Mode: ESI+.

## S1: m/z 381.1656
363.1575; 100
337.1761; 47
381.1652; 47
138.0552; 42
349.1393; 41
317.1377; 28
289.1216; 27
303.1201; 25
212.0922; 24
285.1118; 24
Best ion formula, uncertain: C18H25N2O7+. Retention 12.7 min.
Peak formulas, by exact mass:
381.1652 C18H25N2O7+ (precursor)
349.1393 C17H21N2O6+ (CH4O lost)
337.1761 C17H25N2O5+ (CO2 lost)
285.1118 C17H17O4+ (CH8N2O3 lost)
212.0922 C10H14NO4+ (C8H11NO3 lost)
138.0552 C7H8NO2+

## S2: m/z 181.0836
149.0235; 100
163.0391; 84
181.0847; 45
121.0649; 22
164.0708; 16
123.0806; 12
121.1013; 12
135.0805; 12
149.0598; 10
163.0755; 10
Best ion formula, uncertain: C8H14NaO3+. This spectrum alone may not be enough to confirm it. Some main peaks are unassigned, so the spectrum may be mixed. Retention 12.5 min.

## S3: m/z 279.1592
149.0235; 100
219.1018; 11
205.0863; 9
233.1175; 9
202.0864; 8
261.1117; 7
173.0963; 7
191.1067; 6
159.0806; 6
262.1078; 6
Likely Dibutyl phthalate, CCCCOC(=O)c1ccccc1C(=O)OCCCC or a close isomer (C16H22O4, [M+H]+). Class: Benzene and substituted derivatives. Retention 12.7 min.
Peak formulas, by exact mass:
233.1175 C14H17O3+ (C2H6O lost)
219.1018 C13H15O3+ (C3H8O lost)
205.0863 C12H13O3+ (C4H10O lost)
191.1067 C12H15O2+ (C4H8O2 lost)
173.0963 C12H13O+ (C4H10O3 lost)
159.0806 C11H11O+ (C5H12O3 lost)
149.0235 C8H5O3+ (C8H18O lost)
Chance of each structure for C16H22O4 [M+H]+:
Dibutyl phthalate, CCCCOC(=O)c1ccccc1C(=O)OCCCC (45%)
Diisobutyl phthalate, CC(C)COC(=O)c1ccccc1C(=O)OCC(C)C (12%)
Dibutyl terephthalate, CCCCOC(=O)c1ccc(C(=O)OCCCC)cc1 (8%)
di-sec-butyl phthalate, CCC(C)OC(=O)c1ccccc1C(=O)OC(C)CC (4%)
something else (31%)

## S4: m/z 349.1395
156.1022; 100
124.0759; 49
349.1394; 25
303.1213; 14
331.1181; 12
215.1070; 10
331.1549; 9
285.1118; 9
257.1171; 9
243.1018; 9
Ion C17H21N2O6+, likely [M+H]+ of C17H20N2O6; structure open. Retention 12.5 min.
Peak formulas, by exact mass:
349.1394 C17H21N2O6+ (precursor)
257.1171 C16H17O3+ (CH4N2O3 lost)
243.1018 C15H15O3+ (C2H6N2O3 lost)
215.1070 C14H15O2+ (C3H6N2O4 lost)
156.1022 C8H14NO2+ (C9H7NO4 lost)
124.0759 C7H10NO+

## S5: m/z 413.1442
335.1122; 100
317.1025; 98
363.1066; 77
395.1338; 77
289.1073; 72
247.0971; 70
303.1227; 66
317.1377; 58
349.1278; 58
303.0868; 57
Ion C19H25O10+, likely [M+H]+ of C19H24O10; structure open. Retention 12.9 min.
Peak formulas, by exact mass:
395.1338 C19H23O9+ (H2O lost)
349.1278 C18H21O7+ (CH2O2 + H2O lost)
335.1122 C17H19O7+ (C2H6O3 lost)
317.1025 C17H17O6+ (C2H8O4 lost)
303.1227 C17H19O5+ (C2H6O5 lost)
303.0868 C16H15O6+ (C3H10O4 lost)
289.1073 C16H17O5+ (C3H8O5 lost)
247.0971 C14H15O4+ (C5H10O6 lost)

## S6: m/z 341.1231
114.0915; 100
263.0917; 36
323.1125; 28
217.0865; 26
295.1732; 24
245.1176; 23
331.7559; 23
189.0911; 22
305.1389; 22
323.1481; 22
Ion C16H21O8+, likely [M+H]+ of C16H20O8; structure open. Retention 12.9 min.
Peak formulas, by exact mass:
323.1125 C16H19O7+ (H2O lost)
263.0917 C14H15O5+ (C2H6O3 lost)
245.1176 C15H17O3+ (CH4O5 lost)
217.0865 C13H13O3+ (C3H8O5 lost)
189.0911 C12H13O2+ (C4H8O6 lost)

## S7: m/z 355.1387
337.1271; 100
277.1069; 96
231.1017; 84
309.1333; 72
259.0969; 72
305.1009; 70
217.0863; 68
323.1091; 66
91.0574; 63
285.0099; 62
Ion C17H23O8+, likely [M+H]+ of C17H22O8; structure open. Retention 12.8 min.
Peak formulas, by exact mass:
309.1333 C16H21O6+ (CH2O2 lost)
277.1069 C15H17O5+ (C2H6O3 lost)
259.0969 C15H15O4+ (C2H8O4 lost)
231.1017 C14H15O3+ (C3H8O5 lost)
217.0863 C13H13O3+ (C4H10O5 lost)

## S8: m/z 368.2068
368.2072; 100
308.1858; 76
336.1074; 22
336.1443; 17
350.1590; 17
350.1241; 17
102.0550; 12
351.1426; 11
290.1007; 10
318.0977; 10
Composition C19H30NO6+; not identified further. A better scan would help confirm this. Retention 12.7 min.

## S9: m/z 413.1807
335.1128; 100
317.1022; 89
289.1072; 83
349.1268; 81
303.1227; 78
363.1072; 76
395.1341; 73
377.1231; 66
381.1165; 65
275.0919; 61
Ion C20H29O9+, likely [M+H]+ of C20H28O9; structure open. Retention 12.9 min.
Peak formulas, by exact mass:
335.1128 C17H19O7+ (C3H10O2 lost)
317.1022 C17H17O6+ (C3H12O3 lost)
303.1227 C17H19O5+ (C3H10O4 lost)

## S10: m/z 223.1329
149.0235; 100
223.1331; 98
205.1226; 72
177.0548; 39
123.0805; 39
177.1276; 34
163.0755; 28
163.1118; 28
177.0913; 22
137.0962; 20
Ion C13H19O3+, likely [M+H]+ of C13H18O3; structure open. Retention 12.8 min.
Peak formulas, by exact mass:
223.1331 C13H19O3+ (precursor)
205.1226 C13H17O2+ (H2O lost)
177.1276 C12H17O+ (CH2O2 lost)
177.0913 C11H13O2+ (C2H6O lost)
163.1118 C11H15O+ (C2H4O2 lost)
163.0755 C10H11O2+ (C3H8O lost)
137.0962 C9H13O+ (C4H6O2 lost)
123.0805 C8H11O+ (C5H8O2 lost)

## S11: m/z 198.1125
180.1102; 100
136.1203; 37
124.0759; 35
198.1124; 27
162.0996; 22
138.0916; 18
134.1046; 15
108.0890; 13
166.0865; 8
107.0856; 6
Losses from the precursor: C2H4O2 to 138.0916. Fragments with one fitting formula: 166.0865 C9H12NO2+, 138.0916 C8H12NO+, 124.0759 C7H10NO+, 107.0856 C8H11+. Retention 12.6 min.

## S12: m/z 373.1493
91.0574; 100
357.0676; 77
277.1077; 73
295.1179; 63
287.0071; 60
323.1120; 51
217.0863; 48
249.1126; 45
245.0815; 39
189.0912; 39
Best ion formula, uncertain: C17H25O9+. Retention 12.8 min.
Peak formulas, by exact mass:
323.1120 C16H19O7+ (CH6O2 lost)
295.1179 C15H19O6+ (C2H6O3 lost)
277.1077 C15H17O5+ (C2H8O4 lost)
249.1126 C14H17O4+ (C3H8O5 lost)
245.0815 C14H13O4+ (C3H12O5 lost)
189.0912 C12H13O2+ (C5H12O7 lost)

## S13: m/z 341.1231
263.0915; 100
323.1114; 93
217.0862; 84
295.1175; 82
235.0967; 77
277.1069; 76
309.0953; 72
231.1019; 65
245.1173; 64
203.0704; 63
Ion C16H21O8+, likely [M+H]+ of C16H20O8; structure open. Retention 12.5 min.
Peak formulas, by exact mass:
295.1175 C15H19O6+ (CH2O2 lost)
277.1069 C15H17O5+ (CH2O2 + H2O lost)
263.0915 C14H15O5+ (C2H6O3 lost)
245.1173 C15H17O3+ (CH4O5 lost)
235.0967 C13H15O4+ (C3H6O4 lost)
231.1019 C14H15O3+ (C2H6O5 lost)
217.0862 C13H13O3+ (C3H8O5 lost)
203.0704 C12H11O3+ (C4H10O5 lost)

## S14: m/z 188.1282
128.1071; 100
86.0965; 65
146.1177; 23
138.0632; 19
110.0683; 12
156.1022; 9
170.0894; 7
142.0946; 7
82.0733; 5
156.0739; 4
Ion C9H18NO3+, likely [M+H]+ of C9H17NO3; structure open. Class: Carboxylic acids and derivatives. Retention 12.9 min.
Peak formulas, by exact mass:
156.1022 C8H14NO2+ (CH4O lost)
146.1177 C7H16NO2+ (C2H2O lost)
128.1071 C7H14NO+ (C2H4O2 lost)
86.0965 C5H12N+ (C4H6O3 lost)

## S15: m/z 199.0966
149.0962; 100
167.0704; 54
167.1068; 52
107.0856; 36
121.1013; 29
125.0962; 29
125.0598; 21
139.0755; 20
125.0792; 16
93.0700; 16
Composition C10H15O4+; not identified further. Retention 12.7 min.
Peak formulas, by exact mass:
167.0704 C9H11O3+ (CH4O lost)
139.0755 C8H11O2+ (C2H4O2 lost)
125.0962 C8H13O+ (C2H2O3 lost)
125.0598 C7H9O2+ (C3H6O2 lost)
121.1013 C9H13+ (CH2O4 lost)
107.0856 C8H11+ (C2H4O4 lost)
93.0700 C7H9+ (C3H6O4 lost)

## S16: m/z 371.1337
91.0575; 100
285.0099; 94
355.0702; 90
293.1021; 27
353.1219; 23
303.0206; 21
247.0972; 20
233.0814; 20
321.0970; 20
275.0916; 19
Ion C17H23O9+, likely [M+H]+ of C17H22O9; structure open. Retention 12.9 min.

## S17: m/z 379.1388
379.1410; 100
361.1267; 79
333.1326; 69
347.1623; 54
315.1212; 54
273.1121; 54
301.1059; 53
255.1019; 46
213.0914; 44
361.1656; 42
Composition C19H23O8+; not identified further. Retention 12.7 min.
Peak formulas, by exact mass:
379.1410 C19H23O8+ (precursor)
273.1121 C16H17O4+ (C3H6O4 lost)
255.1019 C16H15O3+ (C3H8O5 lost)
213.0914 C14H13O2+ (C5H10O6 lost)

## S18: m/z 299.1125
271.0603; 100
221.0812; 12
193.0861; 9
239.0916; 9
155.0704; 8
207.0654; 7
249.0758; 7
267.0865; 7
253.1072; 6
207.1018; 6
Best ion formula, uncertain: C14H19O7+. Some main peaks are unassigned, so the spectrum may be mixed. Retention 12.8 min.

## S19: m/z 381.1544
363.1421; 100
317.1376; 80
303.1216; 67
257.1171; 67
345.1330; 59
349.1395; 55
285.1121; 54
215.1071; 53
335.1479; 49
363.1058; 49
Ion C19H25O8+, likely [M+H]+ of C19H24O8; structure open. Retention 12.6 min.
Peak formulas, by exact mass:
345.1330 C19H21O6+ (2 H2O lost)
285.1121 C17H17O4+ (C2H8O4 lost)
257.1171 C16H17O3+ (C3H8O5 lost)
215.1071 C14H15O2+ (C5H10O6 lost)

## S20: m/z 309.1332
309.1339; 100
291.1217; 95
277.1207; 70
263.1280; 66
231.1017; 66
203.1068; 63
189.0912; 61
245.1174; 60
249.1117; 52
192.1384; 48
Ion C16H21O6+, likely [M+H]+ of C16H20O6; structure open. Retention 12.7 min.
Peak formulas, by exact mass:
309.1339 C16H21O6+ (precursor)
263.1280 C15H19O4+ (CH2O2 lost)
249.1117 C14H17O4+ (C2H4O2 lost)
245.1174 C15H17O3+ (CH2O2 + H2O lost)
231.1017 C14H15O3+ (C2H6O3 lost)
203.1068 C13H15O2+ (C3H6O4 lost)
189.0912 C12H13O2+ (C4H8O4 lost)

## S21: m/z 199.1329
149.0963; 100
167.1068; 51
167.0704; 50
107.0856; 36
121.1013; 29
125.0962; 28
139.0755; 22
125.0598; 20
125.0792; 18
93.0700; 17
Ion C11H19O3+, likely [M+H]+ of C11H18O3; structure open. Retention 12.7 min.
Peak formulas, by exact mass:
167.1068 C10H15O2+ (CH4O lost)
149.0963 C10H13O+ (CH6O2 lost)
139.0755 C8H11O2+ (C3H8O lost)
125.0962 C8H13O+ (C3H6O2 lost)
125.0598 C7H9O2+ (C4H10O lost)
121.1013 C9H13+ (C2H6O3 lost)
107.0856 C8H11+ (C3H8O3 lost)
93.0700 C7H9+ (C4H10O3 lost)

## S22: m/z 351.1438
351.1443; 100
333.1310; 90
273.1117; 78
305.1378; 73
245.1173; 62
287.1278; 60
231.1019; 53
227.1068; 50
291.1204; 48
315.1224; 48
Ion C18H23O7+, likely [M+H]+ of C18H22O7; structure open. Retention 12.9 min.
Peak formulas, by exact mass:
351.1443 C18H23O7+ (precursor)
315.1224 C18H19O5+ (2 H2O lost)
305.1378 C17H21O5+ (CH2O2 lost)
287.1278 C17H19O4+ (CH2O2 + H2O lost)
273.1117 C16H17O4+ (C2H6O3 lost)
245.1173 C15H17O3+ (C3H6O4 lost)
231.1019 C14H15O3+ (C4H8O4 lost)
227.1068 C15H15O2+ (C3H8O5 lost)

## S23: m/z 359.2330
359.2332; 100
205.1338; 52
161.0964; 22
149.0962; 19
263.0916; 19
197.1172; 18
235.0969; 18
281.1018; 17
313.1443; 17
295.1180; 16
Composition C21H31N2O3+; not identified further. A better scan would help confirm this. Retention 12.5 min.
Peak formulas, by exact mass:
359.2332 C21H31N2O3+ (precursor)
205.1338 C12H17N2O+ (C9H14O2 lost)
197.1172 C11H17O3+ (C10H14N2 lost)
161.0964 C11H13O+ (C10H18N2O2 lost)
149.0962 C10H13O+

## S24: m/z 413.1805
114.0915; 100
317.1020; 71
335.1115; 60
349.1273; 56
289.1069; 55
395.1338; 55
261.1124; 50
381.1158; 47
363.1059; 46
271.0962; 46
Ion C20H29O9+, likely [M+H]+ of C20H28O9; structure open. Retention 12.5 min.

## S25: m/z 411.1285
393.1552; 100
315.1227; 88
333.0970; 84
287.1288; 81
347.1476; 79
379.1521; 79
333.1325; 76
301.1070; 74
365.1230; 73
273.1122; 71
Ion C19H23O10+, likely [M+H]+ of C19H22O10; structure open. Retention 12.6 min.
Peak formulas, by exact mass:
365.1230 C18H21O8+ (CH2O2 lost)
333.0970 C17H17O7+ (C2H6O3 lost)
315.1227 C18H19O5+ (CH4O5 lost)
301.1070 C17H17O5+ (C2H6O5 lost)
287.1288 C17H19O4+ (C2H4O6 lost)
273.1122 C16H17O4+ (C3H6O6 lost)

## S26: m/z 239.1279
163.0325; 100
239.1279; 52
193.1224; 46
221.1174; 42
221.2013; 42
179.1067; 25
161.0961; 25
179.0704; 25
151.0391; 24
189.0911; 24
Ion C13H19O4+, likely [M+H]+ of C13H18O4; structure open. Retention 12.6 min.
Peak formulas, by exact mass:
239.1279 C13H19O4+ (precursor)
221.1174 C13H17O3+ (H2O lost)
193.1224 C12H17O2+ (CH2O2 lost)
189.0911 C12H13O2+ (CH6O2 lost)
179.1067 C11H15O2+ (C2H4O2 lost)
179.0704 C10H11O3+ (C3H8O lost)
161.0961 C11H13O+ (C2H6O3 lost)
151.0391 C8H7O3+ (C5H12O lost)

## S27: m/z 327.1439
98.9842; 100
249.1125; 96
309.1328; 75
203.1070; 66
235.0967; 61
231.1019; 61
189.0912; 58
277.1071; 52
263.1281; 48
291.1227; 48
Ion C16H23O7+, likely [M+H]+ of C16H22O7; structure open. Retention 12.9 min.
Peak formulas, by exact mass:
309.1328 C16H21O6+ (H2O lost)
291.1227 C16H19O5+ (2 H2O lost)
277.1071 C15H17O5+ (CH6O2 lost)
263.1281 C15H19O4+ (CH2O2 + H2O lost)
249.1125 C14H17O4+ (C2H6O3 lost)
235.0967 C13H15O4+ (C3H8O3 lost)
231.1019 C14H15O3+ (C2H8O4 lost)
203.1070 C13H15O2+ (C3H8O5 lost)
189.0912 C12H13O2+ (C4H10O5 lost)

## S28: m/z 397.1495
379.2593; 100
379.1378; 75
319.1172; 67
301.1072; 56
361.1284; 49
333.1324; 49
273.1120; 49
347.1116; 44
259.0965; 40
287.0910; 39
Ion C19H25O9+, likely [M+H]+ of C19H24O9; structure open. Retention 12.6 min.
Peak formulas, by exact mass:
361.1284 C19H21O7+ (2 H2O lost)
319.1172 C17H19O6+ (C2H6O3 lost)
301.1072 C17H17O5+ (C2H8O4 lost)
287.0910 C16H15O5+ (C3H10O4 lost)
273.1120 C16H17O4+ (C3H8O5 lost)
259.0965 C15H15O4+ (C4H10O5 lost)

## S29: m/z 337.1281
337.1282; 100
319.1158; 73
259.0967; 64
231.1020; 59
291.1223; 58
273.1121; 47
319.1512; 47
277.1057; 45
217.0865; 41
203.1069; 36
Composition C17H21O7+; not identified further. Retention 12.7 min.
Peak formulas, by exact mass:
337.1282 C17H21O7+ (precursor)
291.1223 C16H19O5+ (CH2O2 lost)
273.1121 C16H17O4+ (CH2O2 + H2O lost)
259.0967 C15H15O4+ (C2H6O3 lost)
231.1020 C14H15O3+ (C3H6O4 lost)
217.0865 C13H13O3+ (C4H8O4 lost)
203.1069 C13H15O2+ (C4H6O5 lost)

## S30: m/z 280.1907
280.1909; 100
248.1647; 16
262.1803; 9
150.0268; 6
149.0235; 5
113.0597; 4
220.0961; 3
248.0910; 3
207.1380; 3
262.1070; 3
Ion C16H26NO3+, likely [M+H]+ of C16H25NO3; structure open. Retention 12.8 min.
Peak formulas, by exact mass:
280.1909 C16H26NO3+ (precursor)
262.1803 C16H24NO2+ (H2O lost)
248.1647 C15H22NO2+ (CH4O lost)
207.1380 C13H19O2+ (C3H7NO lost)
149.0235 C8H5O3+ (C8H21N lost)
113.0597 C6H9O2+ (C10H17NO lost)

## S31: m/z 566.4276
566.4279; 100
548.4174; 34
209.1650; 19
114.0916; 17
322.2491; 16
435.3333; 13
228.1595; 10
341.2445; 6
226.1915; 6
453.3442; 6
[M+H]+ of C30H55N5O5; best candidate, uncertain: O=C1CCCCCNC(=O)CCCCCNC(=O)CCCCCNC(=O)CCCCCNC(=O)CCCCCN1. Retention 12.5 min.
Peak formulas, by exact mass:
566.4279 C30H56N5O5+ (precursor)
548.4174 C30H54N5O4+ (H2O lost)
453.3442 C24H45N4O4+ (C6H11NO lost)
435.3333 C24H43N4O3+ (C6H13NO2 lost)
341.2445 C18H33N2O4+
322.2491 C18H32N3O2+
228.1595 C12H22NO3+
226.1915 C12H24N3O+
209.1650 C12H21N2O+
114.0916 C6H12NO+
Chance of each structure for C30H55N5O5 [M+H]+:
O=C1CCCCCNC(=O)CCCCCNC(=O)CCCCCNC(=O)CCCCCNC(=O)CCCCCN1 (57%)
something else (43%)

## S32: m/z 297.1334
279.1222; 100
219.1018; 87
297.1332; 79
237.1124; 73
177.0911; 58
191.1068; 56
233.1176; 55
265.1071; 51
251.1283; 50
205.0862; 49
Ion C15H21O6+, likely [M+H]+ of C15H20O6; structure open. Retention 12.5 min.
Peak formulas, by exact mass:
297.1332 C15H21O6+ (precursor)
279.1222 C15H19O5+ (H2O lost)
265.1071 C14H17O5+ (CH4O lost)
251.1283 C14H19O4+ (CH2O2 lost)
237.1124 C13H17O4+ (C2H4O2 lost)
233.1176 C14H17O3+ (CH2O2 + H2O lost)
219.1018 C13H15O3+ (C2H6O3 lost)
205.0862 C12H13O3+ (C3H8O3 lost)
191.1068 C12H15O2+ (C3H6O4 lost)
177.0911 C11H13O2+ (C4H8O4 lost)

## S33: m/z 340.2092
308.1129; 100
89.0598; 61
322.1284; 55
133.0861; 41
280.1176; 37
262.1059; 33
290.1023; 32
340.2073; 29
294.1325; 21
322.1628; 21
Fragments with one fitting formula: 133.0861 C6H13O3+, 89.0598 C4H9O2+. Often a marker: 133.0861 (polyethylene glycol unit), 89.0598 (polyethylene glycol unit); isomers are possible. Retention 12.6 min.

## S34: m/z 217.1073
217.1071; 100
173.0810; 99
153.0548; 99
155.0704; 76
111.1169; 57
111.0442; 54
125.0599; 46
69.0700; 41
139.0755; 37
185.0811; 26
Best ion formula, uncertain: C10H17O5+. Retention 12.6 min.
Peak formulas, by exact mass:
217.1071 C10H17O5+ (precursor)
185.0811 C9H13O4+ (CH4O lost)
173.0810 C8H13O4+ (C2H4O lost)
155.0704 C8H11O3+ (C2H6O2 lost)
153.0548 C8H9O3+ (C2H8O2 lost)
139.0755 C8H11O2+ (C2H6O3 lost)
125.0599 C7H9O2+ (C3H8O3 lost)
111.1169 C8H15+ (C2H2O5 lost)
111.0442 C6H7O2+ (C4H10O3 lost)
69.0700 C5H9+ (C5H8O5 lost)

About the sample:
Source given for the study: environmental samples
Method: laboratory 24
Material: algae extract 45% in marine DOM
Extract: PPL solid-phase extraction
Study: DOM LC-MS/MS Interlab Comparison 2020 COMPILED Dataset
